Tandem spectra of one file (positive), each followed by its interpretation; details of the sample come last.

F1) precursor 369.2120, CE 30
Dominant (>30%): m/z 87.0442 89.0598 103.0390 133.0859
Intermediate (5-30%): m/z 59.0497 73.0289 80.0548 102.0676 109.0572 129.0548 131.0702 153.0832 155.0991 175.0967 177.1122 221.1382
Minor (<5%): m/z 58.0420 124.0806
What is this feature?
Probably not a sample metabolite as such: magnesium adduct ion, MgC15H36NO5Cl+. (p = 0.52) The spectrum may be mixed. Elutes at 7.8 min.

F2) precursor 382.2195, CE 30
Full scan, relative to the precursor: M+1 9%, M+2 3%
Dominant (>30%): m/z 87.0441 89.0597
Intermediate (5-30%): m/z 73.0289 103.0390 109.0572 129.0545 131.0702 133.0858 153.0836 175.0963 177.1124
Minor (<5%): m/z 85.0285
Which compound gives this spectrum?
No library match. Candidate ion formulas, none certain: C18H33NNaO6+ (score 0.08, explains 85%). Fragments with one fitting formula: 131.0702 C6H11O3+, 129.0545 C6H9O3+, 103.0390 C4H7O3+, 89.0597 C4H9O2+, 87.0441 C4H7O2+, 73.0289 C3H5O2+. Elutes at 8.0 min.

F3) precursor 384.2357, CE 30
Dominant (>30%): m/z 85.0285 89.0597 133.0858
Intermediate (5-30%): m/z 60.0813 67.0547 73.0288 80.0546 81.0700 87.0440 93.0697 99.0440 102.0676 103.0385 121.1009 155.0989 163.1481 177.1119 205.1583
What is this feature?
Reads as multiply charged ion. Another ion of the same compound would help confirm this. (p = 0.90) The spectrum may be mixed. Elutes at 7.9 min.

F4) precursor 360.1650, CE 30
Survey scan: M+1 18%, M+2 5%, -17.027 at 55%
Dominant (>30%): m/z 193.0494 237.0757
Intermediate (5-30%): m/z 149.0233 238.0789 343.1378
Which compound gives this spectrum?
Likely formula C16H22O8 ([M+NH4]+, ion C16H26NO8+). Likely class: Benzene and substituted derivatives. (p = 1.00). Elutes at 8.0 min.
Peaks:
  343.1378 C16H23O8+ (loss of NH3)
  193.0494 C10H9O4+ (loss of C6H17NO4)
  149.0233 C8H5O3+
Possible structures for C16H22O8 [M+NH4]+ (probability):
  O=C(OCCO)c1ccc(C(=O)OCCOCCOCCO)cc1: 0.45
  bis[2-(2-hydroxyethoxy)ethyl] benzene-1,4-dicarboxylate, O=C(OCCOCCO)c1ccc(C(=O)OCCOCCO)cc1: 0.22
  bis[2-(2-hydroxyethoxy)ethyl] benzene-1,2-dicarboxylate, O=C(OCCOCCO)c1ccccc1C(=O)OCCOCCO: 0.07
  bis[2-(2-hydroxyethoxy)ethyl] benzene-1,3-dicarboxylate, O=C(OCCOCCO)c1cccc(C(=O)OCCOCCO)c1: 0.05
  none of these: 0.21

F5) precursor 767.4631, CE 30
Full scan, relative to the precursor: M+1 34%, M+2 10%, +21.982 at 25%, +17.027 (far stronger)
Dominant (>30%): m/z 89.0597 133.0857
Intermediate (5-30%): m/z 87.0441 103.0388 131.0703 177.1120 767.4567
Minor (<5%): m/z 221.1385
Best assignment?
[M+H]+ of C34H70O18, probably HO-PEG17-OH, OCCOCCOCCOCCOCCOCCOCCOCCOCCOCCOCCOCCOCCOCCOCCOCCOCCO. Likely class: Organooxygen compounds. (p = 0.80). Elutes at 8.0 min.
Peaks:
  767.4567 precursor
  221.1385 C10H21O5+ (piece *CCOCCOCCOCCOCCO)
  177.1120 C8H17O4+ (piece *CCOCCOCCOCCO)
  131.0703 C6H11O3+
  103.0388 C4H7O3+
  89.0597 C4H9O2+ (piece *CCOCCO)
  87.0441 C4H7O2+
Possible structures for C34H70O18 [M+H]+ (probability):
  HO-PEG17-OH, OCCOCCOCCOCCOCCOCCOCCOCCOCCOCCOCCOCCOCCOCCOCCOCCOCCO: 0.80
  none of these: 0.20

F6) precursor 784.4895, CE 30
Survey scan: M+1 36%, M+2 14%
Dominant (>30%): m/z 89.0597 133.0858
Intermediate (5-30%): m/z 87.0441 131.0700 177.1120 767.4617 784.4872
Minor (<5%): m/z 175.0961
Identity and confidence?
[M+NH4]+ of C34H70O18, probably HO-PEG17-OH, OCCOCCOCCOCCOCCOCCOCCOCCOCCOCCOCCOCCOCCOCCOCCOCCOCCO. Likely class: Organooxygen compounds. (p = 0.86). Elutes at 7.9 min.
Peaks:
  784.4872 precursor
  767.4617 C34H71O18+ (loss of NH3)
  177.1120 C8H17O4+ (piece *CCOCCOCCOCCO)
  175.0961 C8H15O4+
  131.0700 C6H11O3+
  89.0597 C4H9O2+ (piece *CCOCCO)
  87.0441 C4H7O2+
Possible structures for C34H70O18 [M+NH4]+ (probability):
  HO-PEG17-OH, OCCOCCOCCOCCOCCOCCOCCOCCOCCOCCOCCOCCOCCOCCOCCOCCOCCO: 0.86
  none of these: 0.14

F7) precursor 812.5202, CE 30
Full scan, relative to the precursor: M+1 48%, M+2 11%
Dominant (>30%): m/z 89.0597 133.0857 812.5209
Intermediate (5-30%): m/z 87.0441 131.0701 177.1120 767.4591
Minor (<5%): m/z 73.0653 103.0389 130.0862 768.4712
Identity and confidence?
Likely formula C36H74O18 ([M+NH4]+, ion C36H78NO18+). Likely class: Organooxygen compounds. This scan alone may not settle the call. (p = 0.85). Elutes at 7.9 min.
Peaks:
  812.5209 precursor
  177.1120 C8H17O4+
  131.0701 C6H11O3+
  103.0389 C4H7O3+
  89.0597 C4H9O2+
  87.0441 C4H7O2+
  73.0653 C4H9O+
Possible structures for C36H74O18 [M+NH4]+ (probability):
  CCC(COCCOCCOCCOCCOCCO)(COCCOCCOCCOCCOCCO)COCCOCCOCCOCCOCCO: 0.29
  CCC(COCCOCCOCCOCCO)(COCCOCCOCCOCCO)COCCOCCOCCOCCOCCOCCOCCO (in silico): 0.04
  CCC(CO)(COCCOCCOCCOCCOCCOCCOCCO)COCCOCCOCCOCCOCCOCCOCCOCCO (in silico): 0.03
  none of these: 0.64

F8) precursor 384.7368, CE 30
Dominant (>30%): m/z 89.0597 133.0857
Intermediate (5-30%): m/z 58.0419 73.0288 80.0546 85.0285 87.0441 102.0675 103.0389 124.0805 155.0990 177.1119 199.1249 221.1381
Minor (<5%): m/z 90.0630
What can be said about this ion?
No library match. Formula: undetermined. Fragments with one fitting formula: 103.0389 C4H7O3+, 89.0597 C4H9O2+, 87.0441 C4H7O2+, 85.0285 C4H5O2+, 73.0288 C3H5O2+. The spectrum may be mixed. Elutes at 7.9 min.

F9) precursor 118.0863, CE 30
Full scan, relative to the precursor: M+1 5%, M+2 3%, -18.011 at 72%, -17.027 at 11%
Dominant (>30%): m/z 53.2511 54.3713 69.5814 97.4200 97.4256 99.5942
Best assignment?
Tentative composition C5H12NO2+. This scan alone may not settle the call. Much of the strong signal is not assigned to this ion. Elutes at 7.9 min.

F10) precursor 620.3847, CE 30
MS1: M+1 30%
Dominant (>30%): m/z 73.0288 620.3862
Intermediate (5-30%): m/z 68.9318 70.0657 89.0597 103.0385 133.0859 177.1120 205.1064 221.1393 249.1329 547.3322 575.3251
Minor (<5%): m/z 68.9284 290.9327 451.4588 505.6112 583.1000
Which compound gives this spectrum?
Likely formula C27H54O14 ([M+NH4]+, ion C27H58NO14+). (p = 0.83). Elutes at 7.9 min.
Peaks:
  620.3862 precursor
  575.3251 C25H51O14+ (loss of C2H7N)
  547.3322 C24H51O13+ (loss of C3H7NO)
  249.1329 C11H21O6+
  205.1064 C9H17O5+
  177.1120 C8H17O4+
  103.0385 C4H7O3+
  89.0597 C4H9O2+
  73.0288 C3H5O2+
Possible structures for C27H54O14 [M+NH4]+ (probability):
  CCOC(=O)CCOCCOCCOCCOCCOCCOCCOCCOCCOCCOCCOCCO: 0.33
  OCCOCCOCCOCCOCCOCCOCCOCCOCCOCCOCCOCCOCC1CO1: 0.16
  none of these: 0.51

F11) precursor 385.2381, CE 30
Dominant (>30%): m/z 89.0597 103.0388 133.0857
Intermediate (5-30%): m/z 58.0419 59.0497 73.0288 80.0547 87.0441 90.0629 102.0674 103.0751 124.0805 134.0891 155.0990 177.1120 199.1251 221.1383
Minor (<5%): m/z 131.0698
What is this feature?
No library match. Formula: undetermined. Fragments with one fitting formula: 103.0388 C4H7O3+, 89.0597 C4H9O2+, 87.0441 C4H7O2+, 73.0288 C3H5O2+, 59.0497 C3H7O+. The spectrum may be mixed. Elutes at 7.9 min.

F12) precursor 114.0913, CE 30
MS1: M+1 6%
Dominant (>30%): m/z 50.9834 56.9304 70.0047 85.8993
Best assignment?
Tentative composition C6H12NO+. Much of the strong signal is not assigned to this ion. Elutes at 7.9 min.

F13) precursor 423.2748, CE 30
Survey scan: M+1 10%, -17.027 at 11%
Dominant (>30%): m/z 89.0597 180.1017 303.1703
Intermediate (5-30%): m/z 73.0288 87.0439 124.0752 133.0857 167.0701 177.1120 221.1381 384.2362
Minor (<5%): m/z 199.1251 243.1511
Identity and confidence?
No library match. Formula: undetermined. Fragments with one fitting formula: 89.0597 C4H9O2+, 87.0439 C4H7O2+, 73.0288 C3H5O2+. Elutes at 7.9 min.

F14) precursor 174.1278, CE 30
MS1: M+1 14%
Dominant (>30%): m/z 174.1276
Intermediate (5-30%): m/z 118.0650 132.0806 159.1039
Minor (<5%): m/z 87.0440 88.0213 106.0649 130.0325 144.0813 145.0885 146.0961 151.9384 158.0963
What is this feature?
[M+H]+ of C12H15N; probably 2,2,4-Trimethyl-1,2-dihydroquinoline, CC1=CC(C)(C)Nc2ccccc21 or a near isomer. Likely class: Quinolines and derivatives. (p = 0.72). Elutes at 8.0 min.
Peaks:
  174.1276 precursor
  159.1039 C11H13N+•
  158.0963 C11H12N+ (loss of CH4)
  146.0961 C10H12N+ (loss of C2H4)
  145.0885 C10H11N+•
  144.0813 C10H10N+ (loss of C2H6)
  132.0806 C9H10N+ (loss of C3H6)
  118.0650 C8H8N+ (loss of C4H8)
  106.0649 C7H8N+ (loss of C5H8)
Possible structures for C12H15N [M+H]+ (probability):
  2,2,4-Trimethyl-1,2-dihydroquinoline, CC1=CC(C)(C)Nc2ccccc21: 0.43
  none of these: 0.57

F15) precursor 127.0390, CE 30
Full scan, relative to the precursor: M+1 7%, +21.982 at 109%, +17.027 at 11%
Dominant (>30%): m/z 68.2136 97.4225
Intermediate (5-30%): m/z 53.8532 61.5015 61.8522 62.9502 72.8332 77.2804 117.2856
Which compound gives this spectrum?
Tentative composition C6H7O3+. This scan alone may not settle the call. Much of the strong signal is not assigned to this ion. Elutes at 7.9 min.

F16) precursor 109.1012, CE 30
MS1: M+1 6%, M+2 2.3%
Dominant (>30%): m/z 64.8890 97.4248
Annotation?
Tentative composition C8H13+. May be an in-source fragment. Much of the strong signal is not assigned to this ion. Elutes at 7.9 min.

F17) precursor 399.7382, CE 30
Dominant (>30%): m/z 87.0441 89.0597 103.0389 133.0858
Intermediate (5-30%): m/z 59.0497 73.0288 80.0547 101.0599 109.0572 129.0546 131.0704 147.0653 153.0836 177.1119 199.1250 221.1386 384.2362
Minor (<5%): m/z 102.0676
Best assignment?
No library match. Formula: undetermined. Fragments with one fitting formula: 147.0653 C6H11O4+, 131.0704 C6H11O3+, 129.0546 C6H9O3+, 103.0389 C4H7O3+, 101.0599 C5H9O2+, 89.0597 C4H9O2+, 87.0441 C4H7O2+, 73.0288 C3H5O2+, 59.0497 C3H7O+. The spectrum may be mixed. Elutes at 7.9 min.

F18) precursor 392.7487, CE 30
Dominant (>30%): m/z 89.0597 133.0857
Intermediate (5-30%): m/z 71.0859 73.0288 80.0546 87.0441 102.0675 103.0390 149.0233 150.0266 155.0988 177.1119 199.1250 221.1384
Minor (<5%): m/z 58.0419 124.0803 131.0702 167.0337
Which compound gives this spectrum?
Reads as multiply charged ion. Another ion of the same compound would help confirm this. (p = 0.90) The spectrum may be mixed. Elutes at 7.9 min.

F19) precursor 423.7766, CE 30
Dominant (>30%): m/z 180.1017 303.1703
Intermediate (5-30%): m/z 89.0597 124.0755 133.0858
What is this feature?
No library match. Formula: undetermined. Fragments with one fitting formula: 124.0755 C7H10NO+, 89.0597 C4H9O2+. The spectrum may be mixed. Elutes at 8.0 min.

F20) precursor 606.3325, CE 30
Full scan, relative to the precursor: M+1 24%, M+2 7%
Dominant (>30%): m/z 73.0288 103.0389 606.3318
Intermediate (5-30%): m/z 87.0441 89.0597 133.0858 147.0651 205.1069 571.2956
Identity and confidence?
Likely formula C25H48O15 ([M+NH4]+, ion C25H52NO15+). Likely class: Carboxylic acids and derivatives. (p = 0.82). Elutes at 8.0 min.
Peaks:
  606.3318 precursor
  571.2956 C25H47O14+ (loss of H2O + NH3)
  205.1069 C9H17O5+
  147.0651 C6H11O4+
  103.0389 C4H7O3+
  89.0597 C4H9O2+
  87.0441 C4H7O2+
  73.0288 C3H5O2+
Possible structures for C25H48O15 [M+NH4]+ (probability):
  O=COCCOCCOCCOCCOCCOCCOCCOCCOCCOCCOCCOCC(=O)O (in silico): 0.15
  COC(=O)COCCOCCOCCOCCOCCOCCOCCOCCOCCOCCOCC(=O)O: 0.07
  none of these: 0.78

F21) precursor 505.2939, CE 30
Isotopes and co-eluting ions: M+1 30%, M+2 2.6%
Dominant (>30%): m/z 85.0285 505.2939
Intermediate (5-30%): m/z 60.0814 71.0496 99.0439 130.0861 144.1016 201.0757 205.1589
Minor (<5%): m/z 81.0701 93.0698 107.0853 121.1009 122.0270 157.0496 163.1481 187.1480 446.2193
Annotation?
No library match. Candidate ion formulas, none certain: C24H45N2O7S+ (score 0.29, explains 100%). Fragments with one fitting formula: 163.1481 C12H19+, 157.0496 C7H9O4+, 130.0861 C6H12NO2+, 121.1009 C9H13+, 107.0853 C8H11+, 99.0439 C5H7O2+, 93.0698 C7H9+, 85.0285 C4H5O2+, 81.0701 C6H9+, 71.0496 C4H7O+, 60.0814 C3H10N+. Elutes at 7.9 min.

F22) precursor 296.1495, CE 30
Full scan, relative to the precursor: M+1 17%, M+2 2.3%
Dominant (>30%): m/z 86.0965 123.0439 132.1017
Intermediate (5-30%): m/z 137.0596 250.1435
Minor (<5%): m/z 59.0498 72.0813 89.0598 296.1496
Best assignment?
Tentatively CCC(C)C(NC(=O)CCc1ccc(O)c(O)c1)C(=O)O or a related isomer (C15H21NO5, [M+H]+). Likely class: Carboxylic acids and derivatives. (p = 0.50). Elutes at 7.9 min.
Peaks:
  296.1496 precursor
  250.1435 C14H20NO3+ (loss of CH2O2)
  137.0596 C8H9O2+ (loss of C7H13NO3)
  132.1017 C6H14NO2+ (loss of C9H8O3)
  123.0439 C7H7O2+ (loss of C8H15NO3)
  89.0598 C4H9O2+
  86.0965 C5H12N+
  72.0813 C4H10N+
  59.0498 C3H7O+
Possible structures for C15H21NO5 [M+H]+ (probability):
  CCC(C)C(NC(=O)CCc1ccc(O)c(O)c1)C(=O)O: 0.40
  CC(C)CC(NC(=O)CCc1ccc(O)c(O)c1)C(=O)O: 0.04
  none of these: 0.56

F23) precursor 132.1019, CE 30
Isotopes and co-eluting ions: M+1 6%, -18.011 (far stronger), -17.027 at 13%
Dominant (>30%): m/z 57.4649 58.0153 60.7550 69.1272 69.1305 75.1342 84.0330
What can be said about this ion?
Ion formula C6H14NO2+; adduct and structure open. This scan alone may not settle the call. Much of the strong signal is not assigned to this ion. Elutes at 7.9 min.

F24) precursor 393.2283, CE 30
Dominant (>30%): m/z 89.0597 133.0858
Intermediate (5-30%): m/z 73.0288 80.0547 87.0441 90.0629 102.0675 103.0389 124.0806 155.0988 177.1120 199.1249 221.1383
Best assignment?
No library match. Candidate ion formulas, none certain: C22H33O6+ (score 0.16, explains 71%). Fragments with one fitting formula: 103.0389 C4H7O3+, 89.0597 C4H9O2+, 87.0441 C4H7O2+, 73.0288 C3H5O2+. The spectrum may be mixed. Elutes at 7.9 min.

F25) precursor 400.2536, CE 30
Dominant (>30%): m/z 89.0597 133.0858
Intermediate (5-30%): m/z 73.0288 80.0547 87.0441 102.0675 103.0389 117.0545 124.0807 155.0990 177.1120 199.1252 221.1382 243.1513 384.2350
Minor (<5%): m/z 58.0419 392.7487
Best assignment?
Tentative composition C17H38NO9+. The call may need more than this one scan. (p = 0.76) The spectrum may be mixed. Elutes at 7.9 min.
Peaks:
  221.1382 C10H21O5+ (loss of C7H17NO4)
  177.1120 C8H17O4+
  117.0545 C5H9O3+
  103.0389 C4H7O3+
  89.0597 C4H9O2+
  87.0441 C4H7O2+
  73.0288 C3H5O2+
Possible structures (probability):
  COCCOCCOCCOCCOCCOCCOCCC(=O)OC as [M+NH4]+: 0.13
  CCOCCOCCOCCOCCOCCOCCOCC(=O)OC as [M+NH4]+: 0.04
  COCCOCCOCCOCCOCCOCCOCCOCCON as [M+H]+: 0.04
  none of these: 0.79

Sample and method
MS platform: Thermo Scientific Q Exactive Plus
